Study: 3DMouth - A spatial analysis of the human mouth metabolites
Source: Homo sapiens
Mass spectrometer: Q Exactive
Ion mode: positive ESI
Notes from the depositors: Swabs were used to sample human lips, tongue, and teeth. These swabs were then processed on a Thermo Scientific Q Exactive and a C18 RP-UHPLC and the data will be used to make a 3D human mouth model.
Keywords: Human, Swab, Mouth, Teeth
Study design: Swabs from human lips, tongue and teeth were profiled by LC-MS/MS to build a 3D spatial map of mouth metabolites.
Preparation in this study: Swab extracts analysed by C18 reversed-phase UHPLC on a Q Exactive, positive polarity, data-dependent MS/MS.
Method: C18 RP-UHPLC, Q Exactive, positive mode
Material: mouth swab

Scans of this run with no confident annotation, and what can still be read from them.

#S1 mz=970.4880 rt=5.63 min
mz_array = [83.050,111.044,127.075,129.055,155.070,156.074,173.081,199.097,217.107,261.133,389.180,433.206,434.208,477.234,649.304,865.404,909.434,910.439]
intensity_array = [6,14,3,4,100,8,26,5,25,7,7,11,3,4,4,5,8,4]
label = ["C5H7O+","C6H7O2+","","C6H9O3+","","","C8H13O4+","C10H15O4+","C10H17O5+","C12H21O6+","C18H29O9+","C20H33O10+","","","","C40H65O20+","C42H69O21+",""]
ID: Ion formula probably C44H76NO22+.

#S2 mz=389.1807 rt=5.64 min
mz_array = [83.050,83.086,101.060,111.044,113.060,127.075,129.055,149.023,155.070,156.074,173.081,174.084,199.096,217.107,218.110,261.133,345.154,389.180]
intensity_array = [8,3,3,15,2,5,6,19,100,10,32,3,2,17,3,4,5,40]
label = ["C5H7O+","","","C6H7O2+","","C7H11O2+","C6H9O3+","C8H5O3+","","","C8H13O4+","","","C10H17O5+","","","C16H25O8+","precursor"]
ID: [M+H]+ of C18H28O9; best candidate, uncertain: 1,4,7,14,17-pentaoxacyclotricosane-8,13,18,23-tetrone, O=C1CCCCC(=O)OCCOC(=O)CCCCC(=O)OCCOCCO1.
Chance of each structure for C18H28O9 [M+H]+: 1,4,7,14,17-pentaoxacyclotricosane-8,13,18,23-tetrone, O=C1CCCCC(=O)OCCOC(=O)CCCCC(=O)OCCOCCO1: 65% | none of these: 35%

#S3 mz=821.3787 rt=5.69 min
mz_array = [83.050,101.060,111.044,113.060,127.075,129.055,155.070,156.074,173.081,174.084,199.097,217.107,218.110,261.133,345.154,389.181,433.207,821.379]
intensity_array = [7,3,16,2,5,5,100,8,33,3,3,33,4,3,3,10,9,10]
label = ["C5H7O+","","C6H7O2+","","C7H11O2+","C6H9O3+","","","C8H13O4+","","","C10H17O5+","","","","C18H29O9+","C20H33O10+","precursor"]
ID: Ion formula probably C38H61O19+.
Chance of each structure for C38H60O19 [M+H]+: O=C1CCCCC(=O)OCCOCCOC(=O)CCCCC(=O)OCCOC(=O)CCCCC(=O)OCCOCCOC(=O)CCCCC(=O)OCCOCCO1 (in silico): 18% | none of these: 82%

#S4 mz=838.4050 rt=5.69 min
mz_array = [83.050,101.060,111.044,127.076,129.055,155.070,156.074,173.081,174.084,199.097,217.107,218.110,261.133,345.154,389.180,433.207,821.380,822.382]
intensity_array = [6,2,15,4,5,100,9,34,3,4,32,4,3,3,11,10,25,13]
label = ["C5H7O+","","C6H7O2+","C7H11O2+","C6H9O3+","","","C8H13O4+","","","C10H17O5+","","","","C18H29O9+","C20H33O10+","C38H61O19+","C37H60NO19+"]
ID: Ion C38H64NO19+, likely [M+NH4]+ of C38H60O19; structure open.

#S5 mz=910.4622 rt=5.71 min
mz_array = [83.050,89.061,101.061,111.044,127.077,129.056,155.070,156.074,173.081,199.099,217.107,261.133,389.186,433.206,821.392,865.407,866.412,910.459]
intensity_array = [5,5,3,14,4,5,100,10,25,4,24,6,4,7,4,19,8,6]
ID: Neutral losses: C2H7N to 865.407. By mass alone: 89.061 C4H9O2+, 83.050 C5H7O+.

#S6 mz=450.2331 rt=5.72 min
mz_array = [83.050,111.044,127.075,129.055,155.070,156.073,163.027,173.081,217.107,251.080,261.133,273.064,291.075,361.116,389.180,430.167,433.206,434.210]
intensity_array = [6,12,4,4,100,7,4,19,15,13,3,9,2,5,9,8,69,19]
label = ["C5H7O+","C6H7O2+","C7H11O2+","","","","","C8H13O4+","C10H17O5+","","","","","","C18H29O9+","","C20H33O10+",""]
ID: Likely 1,4,7,14,17,20-hexaoxacyclohexacosane-8,13,21,26-tetrone, O=C1CCCCC(=O)OCCOCCOC(=O)CCCCC(=O)OCCOCCO1 (C20H32O10, [M+NH4]+).
Chance of each structure for C20H32O10 [M+NH4]+: 1,4,7,14,17,20-hexaoxacyclohexacosane-8,13,21,26-tetrone, O=C1CCCCC(=O)OCCOCCOC(=O)CCCCC(=O)OCCOCCO1: 73% | none of these: 27%

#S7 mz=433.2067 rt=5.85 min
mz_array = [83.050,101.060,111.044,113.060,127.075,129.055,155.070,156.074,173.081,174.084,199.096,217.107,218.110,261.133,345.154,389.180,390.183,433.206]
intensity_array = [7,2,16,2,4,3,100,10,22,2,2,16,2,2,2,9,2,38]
label = ["C5H7O+","","C6H7O2+","","C7H11O2+","","","","C8H13O4+","","","C10H17O5+","","","","C18H29O9+","","precursor"]
ID: [M+H]+ of C20H32O10; best candidate, uncertain: 1,4,7,14,17,20-hexaoxacyclohexacosane-8,13,21,26-tetrone, O=C1CCCCC(=O)OCCOCCOC(=O)CCCCC(=O)OCCOCCO1. Likely class: Carboxylic acids and derivatives.
Chance of each structure for C20H32O10 [M+H]+: 1,4,7,14,17,20-hexaoxacyclohexacosane-8,13,21,26-tetrone, O=C1CCCCC(=O)OCCOCCOC(=O)CCCCC(=O)OCCOCCO1: 67% | none of these: 33%

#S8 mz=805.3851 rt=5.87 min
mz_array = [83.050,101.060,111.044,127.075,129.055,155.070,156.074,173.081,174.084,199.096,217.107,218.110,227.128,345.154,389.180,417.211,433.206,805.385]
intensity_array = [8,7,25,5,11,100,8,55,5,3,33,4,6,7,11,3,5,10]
label = ["C5H7O+","C5H9O2+","C6H7O2+","C7H11O2+","C6H9O3+","","","C8H13O4+","","","C10H17O5+","","C12H19O4+","C16H25O8+","C18H29O9+","","C20H33O10+","precursor"]
ID: Ion C38H61O18+, likely [M+H]+ of C38H60O18; structure open.

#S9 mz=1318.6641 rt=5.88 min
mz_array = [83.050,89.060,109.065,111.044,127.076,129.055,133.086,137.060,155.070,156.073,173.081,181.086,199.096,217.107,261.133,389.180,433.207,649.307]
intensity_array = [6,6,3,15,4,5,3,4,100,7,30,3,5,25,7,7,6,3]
label = ["C5H7O+","C4H9O2+","","C6H7O2+","","C6H9O3+","","C8H9O2+","","","C8H13O4+","","C10H15O4+","C10H17O5+","C12H21O6+","C18H29O9+","C20H33O10+",""]
ID: Ion formula probably C60H104NO30+. Another ion of the same compound would help confirm this.

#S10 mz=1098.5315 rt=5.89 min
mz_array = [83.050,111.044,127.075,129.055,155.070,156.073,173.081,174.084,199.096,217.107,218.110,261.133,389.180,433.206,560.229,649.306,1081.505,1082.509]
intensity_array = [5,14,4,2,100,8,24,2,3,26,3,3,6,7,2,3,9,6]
label = ["C5H7O+","C6H7O2+","","","","","C8H13O4+","","","C10H17O5+","","","C18H29O9+","C20H33O10+","","","C50H81O25+","C49H80NO25+"]
ID: Ion C50H84NO25+, likely [M+NH4]+ of C50H80O25; structure open.

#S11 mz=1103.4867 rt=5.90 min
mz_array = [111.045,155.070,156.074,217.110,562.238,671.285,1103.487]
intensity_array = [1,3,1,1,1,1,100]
label = ["C6H7O2+","","","","","","precursor"]
ID: Ion formula probably C52H79O25+. A better scan would help confirm this.
Chance of each structure for C52H78O25 [M+H]+: COCC1OC(OC2C(COCc3ccccc3)OC(C)C(OC)C2OC)C(OC)C(OC)C1OC1OC(CO)C(OC2OC(CO)C(OC3OC4COC(c5ccccc5)OC4C(O)C3O)C(O)C2O)C(OC)C1OC: 11% | none of these: 89%

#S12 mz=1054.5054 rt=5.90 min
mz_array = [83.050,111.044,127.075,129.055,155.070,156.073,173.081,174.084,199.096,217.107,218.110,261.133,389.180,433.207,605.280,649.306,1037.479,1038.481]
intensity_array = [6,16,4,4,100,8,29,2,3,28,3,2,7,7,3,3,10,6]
label = ["C5H7O+","C6H7O2+","","","","","C8H13O4+","","","C10H17O5+","","","C18H29O9+","C20H33O10+","","","C48H77O24+","C47H76NO24+"]
ID: Ion formula probably C48H80NO24+.

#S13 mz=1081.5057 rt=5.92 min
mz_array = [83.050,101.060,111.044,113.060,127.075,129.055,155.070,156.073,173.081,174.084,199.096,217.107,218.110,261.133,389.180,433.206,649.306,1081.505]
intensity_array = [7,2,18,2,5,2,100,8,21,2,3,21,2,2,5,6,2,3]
label = ["C5H7O+","","C6H7O2+","","C7H11O2+","","","","C8H13O4+","","","C10H17O5+","","","C18H29O9+","C20H33O10+","","precursor"]
ID: Ion formula probably C50H81O25+.

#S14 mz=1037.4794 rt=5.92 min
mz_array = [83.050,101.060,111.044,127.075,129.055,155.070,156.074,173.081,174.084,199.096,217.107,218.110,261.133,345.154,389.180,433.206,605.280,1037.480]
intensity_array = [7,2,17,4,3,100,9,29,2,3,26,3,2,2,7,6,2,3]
label = ["C5H7O+","","C6H7O2+","C7H11O2+","","","","C8H13O4+","","","C10H17O5+","","","","C18H29O9+","C20H33O10+","","precursor"]
ID: Ion formula probably C48H77O24+.

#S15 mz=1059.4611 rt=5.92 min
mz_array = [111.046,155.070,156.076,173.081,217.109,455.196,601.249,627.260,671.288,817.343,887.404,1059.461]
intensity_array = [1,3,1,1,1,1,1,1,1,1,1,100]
label = ["C6H7O2+","","","C8H13O4+","C10H17O5+","","","C28H44NaO14+","","","","precursor"]
ID: Ion C48H76NaO24+, likely [M+Na]+ of C48H76O24; structure open. Another ion of the same compound would help confirm this.

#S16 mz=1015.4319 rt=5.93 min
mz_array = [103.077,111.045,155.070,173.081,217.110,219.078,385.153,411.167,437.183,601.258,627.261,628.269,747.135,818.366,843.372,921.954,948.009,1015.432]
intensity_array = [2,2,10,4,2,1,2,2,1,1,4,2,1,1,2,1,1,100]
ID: By mass alone: 111.045 C6H7O2+, 103.077 C5H11O2+.

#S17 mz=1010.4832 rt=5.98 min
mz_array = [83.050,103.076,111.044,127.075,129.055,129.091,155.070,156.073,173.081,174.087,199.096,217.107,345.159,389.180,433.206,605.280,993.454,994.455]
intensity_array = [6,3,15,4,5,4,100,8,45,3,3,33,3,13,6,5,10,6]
label = ["C5H7O+","","C6H7O2+","","C6H9O3+","C7H13O2+","","","C8H13O4+","","","C10H17O5+","","C18H29O9+","C20H33O10+","C28H45O14+","C46H73O23+","C45H72NO23+"]
ID: Ion formula probably C46H76NO23+.

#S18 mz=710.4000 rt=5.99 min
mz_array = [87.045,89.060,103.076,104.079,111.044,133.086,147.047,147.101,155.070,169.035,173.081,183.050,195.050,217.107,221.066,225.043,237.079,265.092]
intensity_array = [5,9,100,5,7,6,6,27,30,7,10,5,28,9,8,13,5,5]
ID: By mass alone: 89.060 C4H9O2+, 87.045 C4H7O2+.

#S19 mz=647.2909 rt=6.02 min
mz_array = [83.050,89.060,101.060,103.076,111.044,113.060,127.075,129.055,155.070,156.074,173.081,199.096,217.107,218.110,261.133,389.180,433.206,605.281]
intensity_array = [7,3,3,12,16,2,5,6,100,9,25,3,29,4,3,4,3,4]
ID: Tentative formulas, best first: C30H47O15+ (score 0.30, explains 92%).

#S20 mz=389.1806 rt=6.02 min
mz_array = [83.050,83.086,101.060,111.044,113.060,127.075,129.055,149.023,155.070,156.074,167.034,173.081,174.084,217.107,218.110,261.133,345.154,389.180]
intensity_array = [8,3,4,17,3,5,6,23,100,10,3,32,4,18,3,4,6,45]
label = ["C5H7O+","","C5H9O2+","C6H7O2+","","C7H11O2+","C6H9O3+","C8H5O3+","","","","C8H13O4+","","C10H17O5+","","","C16H25O8+","precursor"]
ID: [M+H]+ of C18H28O9; best candidate, uncertain: 1,4,7,14,17-pentaoxacyclotricosane-8,13,18,23-tetrone, O=C1CCCCC(=O)OCCOC(=O)CCCCC(=O)OCCOCCO1.
Chance of each structure for C18H28O9 [M+H]+: 1,4,7,14,17-pentaoxacyclotricosane-8,13,18,23-tetrone, O=C1CCCCC(=O)OCCOC(=O)CCCCC(=O)OCCOCCO1: 65% | none of these: 35%

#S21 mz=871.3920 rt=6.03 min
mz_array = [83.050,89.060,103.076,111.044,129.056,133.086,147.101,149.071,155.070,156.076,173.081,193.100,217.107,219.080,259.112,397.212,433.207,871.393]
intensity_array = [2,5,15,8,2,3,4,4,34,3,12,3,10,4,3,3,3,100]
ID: By mass alone: 89.060 C4H9O2+, 83.050 C5H7O+. Commonly read as 89.060 (polyethylene glycol unit), though other structures fit.

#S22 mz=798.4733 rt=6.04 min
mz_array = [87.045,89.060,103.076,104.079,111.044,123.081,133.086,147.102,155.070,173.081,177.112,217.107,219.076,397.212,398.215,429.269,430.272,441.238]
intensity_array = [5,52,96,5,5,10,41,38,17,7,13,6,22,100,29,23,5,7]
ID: By mass alone: 89.060 C4H9O2+, 87.045 C4H7O2+. Commonly read as 89.060 (polyethylene glycol unit), though other structures fit.

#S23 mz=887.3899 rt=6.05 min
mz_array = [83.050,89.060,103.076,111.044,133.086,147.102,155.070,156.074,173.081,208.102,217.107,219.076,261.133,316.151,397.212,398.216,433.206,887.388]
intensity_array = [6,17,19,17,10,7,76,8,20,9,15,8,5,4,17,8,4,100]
label = ["C5H7O+","C4H9O2+","C5H11O2+","C6H7O2+","","C7H15O3+","","","C8H13O4+","","","","","","","","","precursor"]
ID: Ion C40H64NaO20+, likely [M+Na]+ of C40H64O20; structure open. Another ion of the same compound would help confirm this.

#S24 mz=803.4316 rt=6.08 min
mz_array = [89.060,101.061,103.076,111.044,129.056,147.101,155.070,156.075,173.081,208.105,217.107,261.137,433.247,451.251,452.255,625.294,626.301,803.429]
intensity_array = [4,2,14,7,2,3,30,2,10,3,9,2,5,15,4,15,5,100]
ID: By mass alone: 101.061 C5H9O2+, 89.060 C4H9O2+.

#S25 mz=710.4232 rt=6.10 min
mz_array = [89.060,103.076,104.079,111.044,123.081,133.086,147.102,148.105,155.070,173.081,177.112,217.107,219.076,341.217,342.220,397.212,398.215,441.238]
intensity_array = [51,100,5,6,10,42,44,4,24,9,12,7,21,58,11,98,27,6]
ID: By mass alone: 89.060 C4H9O2+. Commonly read as 89.060 (polyethylene glycol unit), though other structures fit. Tentative formulas, best first: C34H65NO12P+ (score 0.23, explains 95%); C41H60NO9+ (score 0.11, explains 95%).
